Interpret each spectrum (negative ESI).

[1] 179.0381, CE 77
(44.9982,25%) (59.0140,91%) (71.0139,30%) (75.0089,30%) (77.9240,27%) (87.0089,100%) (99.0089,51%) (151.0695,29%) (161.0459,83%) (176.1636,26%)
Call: Ion C6H11O4S-, likely [M-H]- of C6H12O4S; structure open. Class: Organooxygen compounds. A better scan would help confirm this. Estimated probability 0.89. The spectrum may be mixed. Observed at 6.0 min.

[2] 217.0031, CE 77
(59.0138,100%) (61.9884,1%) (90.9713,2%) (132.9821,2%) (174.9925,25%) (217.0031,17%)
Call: Losses from the precursor: C2H2O to 174.9925. Small ions: 59.0138 C2H3O2-. Candidate ion formulas, none certain: C4H11O6P2- (53% of fragment height). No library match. Observed at 5.9 min.

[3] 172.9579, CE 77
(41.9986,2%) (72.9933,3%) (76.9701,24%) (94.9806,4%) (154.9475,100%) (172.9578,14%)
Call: Reads as inorganic or metal-containing ion. Estimated probability 0.80. Observed at 5.9 min.

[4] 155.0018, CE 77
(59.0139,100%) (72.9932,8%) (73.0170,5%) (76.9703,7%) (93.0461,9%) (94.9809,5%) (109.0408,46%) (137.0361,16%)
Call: Ion formula probably C3H7O5S-. A better scan would help confirm this. Estimated probability 0.70. Observed at 5.9 min.

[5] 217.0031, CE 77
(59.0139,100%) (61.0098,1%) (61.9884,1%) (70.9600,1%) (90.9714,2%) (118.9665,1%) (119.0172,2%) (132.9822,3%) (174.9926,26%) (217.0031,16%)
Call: Losses from the precursor: C2H2O to 174.9926. Small ions: 59.0139 C2H3O2-. Candidate ion formulas, none certain: C4H11O6P2- (49% of fragment height). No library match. Observed at 6.0 min.

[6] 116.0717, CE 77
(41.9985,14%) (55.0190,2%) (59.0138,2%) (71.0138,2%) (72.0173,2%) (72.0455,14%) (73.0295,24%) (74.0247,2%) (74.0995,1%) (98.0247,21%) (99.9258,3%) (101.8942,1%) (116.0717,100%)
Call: Small ions: 74.0247 C2H4NO2-, 73.0295 C3H5O2-, 72.0455 C3H6NO-, 59.0138 C2H3O2-, 55.0190 C3H3O-. No confident formula. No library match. The spectrum may be mixed. Observed at 5.9 min.

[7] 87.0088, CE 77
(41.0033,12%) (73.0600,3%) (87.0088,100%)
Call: Losses from the precursor: CH2O2 to 41.0033. Composition C3H3O3-; not identified further. A better scan would help confirm this. Estimated probability 0.98. Observed at 5.9 min.

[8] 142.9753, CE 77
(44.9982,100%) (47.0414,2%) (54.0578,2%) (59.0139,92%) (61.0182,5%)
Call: Reads as salt cluster ion (C3H4O4K-). Estimated probability 0.97. Observed at 6.0 min.

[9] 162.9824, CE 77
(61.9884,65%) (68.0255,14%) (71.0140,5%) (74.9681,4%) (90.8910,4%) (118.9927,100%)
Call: Losses from the precursor: CO2 to 118.9927. Ion formula probably C3F5O2-. Estimated probability 0.87. Observed at 5.9 min.

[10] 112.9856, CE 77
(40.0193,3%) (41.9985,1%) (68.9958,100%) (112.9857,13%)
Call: Losses from the precursor: CO2 to 68.9958. [M-H]- of C2HF3O2, probably Trifluoroacetic acid, O=C(O)C(F)(F)F. Class: Carboxylic acids and derivatives. Estimated probability 0.82. Observed at 6.0 min.
Structure candidates for C2HF3O2 [M-H]-, most likely first: 82% Trifluoroacetic acid, O=C(O)C(F)(F)F; 18% not listed

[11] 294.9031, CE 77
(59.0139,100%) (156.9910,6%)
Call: Reads as salt cluster ion (C4H6O8ClK2-). Estimated probability 0.97. Observed at 5.9 min.

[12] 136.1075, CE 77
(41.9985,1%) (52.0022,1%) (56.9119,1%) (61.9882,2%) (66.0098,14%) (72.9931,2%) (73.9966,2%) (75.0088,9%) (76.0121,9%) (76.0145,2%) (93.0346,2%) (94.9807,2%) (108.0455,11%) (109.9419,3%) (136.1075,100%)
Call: No confident formula. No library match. Observed at 5.9 min.

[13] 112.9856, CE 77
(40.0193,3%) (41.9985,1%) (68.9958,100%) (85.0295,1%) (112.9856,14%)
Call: Losses from the precursor: CO2 to 68.9958. [M-H]- of C2HF3O2, probably Trifluoroacetic acid, O=C(O)C(F)(F)F. Class: Carboxylic acids and derivatives. Estimated probability 0.82. Observed at 5.9 min.
Structure candidates for C2HF3O2 [M-H]-, most likely first: 82% Trifluoroacetic acid, O=C(O)C(F)(F)F; 18% not listed

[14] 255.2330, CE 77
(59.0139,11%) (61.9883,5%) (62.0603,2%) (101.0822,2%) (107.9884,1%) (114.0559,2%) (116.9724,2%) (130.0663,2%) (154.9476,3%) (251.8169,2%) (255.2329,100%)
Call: Composition C16H31O2-; not identified further. Observed at 5.9 min.

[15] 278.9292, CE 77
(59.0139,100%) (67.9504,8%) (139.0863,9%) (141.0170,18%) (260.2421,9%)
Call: Reads as salt cluster ion (C4H6O8ClNaK-). Estimated probability 0.96. Observed at 5.9 min.

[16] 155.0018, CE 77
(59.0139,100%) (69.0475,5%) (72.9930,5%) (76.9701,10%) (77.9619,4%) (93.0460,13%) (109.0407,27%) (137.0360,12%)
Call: Ion formula probably C3H7O5S-. A better scan would help confirm this. Estimated probability 0.70. Observed at 6.0 min.

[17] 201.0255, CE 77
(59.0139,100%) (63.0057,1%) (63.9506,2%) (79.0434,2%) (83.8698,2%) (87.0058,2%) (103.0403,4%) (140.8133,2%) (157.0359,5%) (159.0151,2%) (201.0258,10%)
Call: Candidate ion formulas, none certain: C5H13O4S2- (51% of fragment height). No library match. Observed at 5.9 min.

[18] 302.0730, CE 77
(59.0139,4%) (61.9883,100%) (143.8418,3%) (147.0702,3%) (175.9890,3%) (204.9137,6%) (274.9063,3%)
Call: Ion formula probably C8H16NO11-. Another ion of the same compound would help confirm this. Estimated probability 0.74. Observed at 5.9 min.

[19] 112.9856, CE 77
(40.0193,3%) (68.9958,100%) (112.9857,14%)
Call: Losses from the precursor: CO2 to 68.9958. [M-H]- of C2HF3O2, probably Trifluoroacetic acid, O=C(O)C(F)(F)F. Estimated probability 0.82. Observed at 6.0 min.
Structure candidates for C2HF3O2 [M-H]-, most likely first: 82% Trifluoroacetic acid, O=C(O)C(F)(F)F; 18% not listed

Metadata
Sample origin: Mus musculus
Acquired on: Thermo orbitrap exploris 240
Time: 24 h
Treatment: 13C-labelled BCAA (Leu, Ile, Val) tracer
Material: differentiated brown adipocytes
Genotype: control (empty vector)
This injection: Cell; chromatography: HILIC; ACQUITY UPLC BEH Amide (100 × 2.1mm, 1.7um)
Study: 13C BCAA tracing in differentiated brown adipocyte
